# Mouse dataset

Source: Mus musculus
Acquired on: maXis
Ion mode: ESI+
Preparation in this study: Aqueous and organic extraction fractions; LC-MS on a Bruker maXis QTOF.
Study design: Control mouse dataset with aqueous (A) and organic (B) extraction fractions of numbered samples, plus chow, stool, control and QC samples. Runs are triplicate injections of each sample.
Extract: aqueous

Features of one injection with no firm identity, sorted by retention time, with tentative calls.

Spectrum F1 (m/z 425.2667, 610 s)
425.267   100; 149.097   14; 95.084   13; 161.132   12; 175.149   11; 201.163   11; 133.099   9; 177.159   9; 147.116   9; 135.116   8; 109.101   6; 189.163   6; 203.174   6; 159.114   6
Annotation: Low-mass fragments fit 161.132 C12H17+, 147.116 C11H15+, 135.116 C10H15+, 109.101 C8H13+, 95.084 C7H11+.

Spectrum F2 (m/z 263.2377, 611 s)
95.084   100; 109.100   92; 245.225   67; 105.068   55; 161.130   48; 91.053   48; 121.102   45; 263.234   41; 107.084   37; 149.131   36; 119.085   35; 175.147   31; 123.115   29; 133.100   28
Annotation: C18H31O+; most likely C18H32O2 as [M+H-H2O]+. No structure assigned.

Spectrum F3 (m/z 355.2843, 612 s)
263.237   100 "C18H31O+ loss of C3H8O3"; 245.226   51 "C18H29+ loss of C3H10O4"; 109.100   50 "C8H13+"; 95.085   48 "C7H11+"; 133.100   35 "C10H13+"; 161.132   33 "C12H17+ loss of C9H22O4"; 147.116   27 "C11H15+"; 121.101   27 "C9H13+"; 163.147   24 "C12H19+ loss of C9H20O4"; 123.116   24 "C9H15+"; 175.148   24 "C13H19+ loss of C8H20O4"; 337.273   24 "C21H37O3+ loss of H2O"; 149.132   23 "C11H17+"; 107.085   19 "C8H11+"
Annotation: C21H39O4+; most likely C21H38O4 as [M+H]+. No structure assigned.
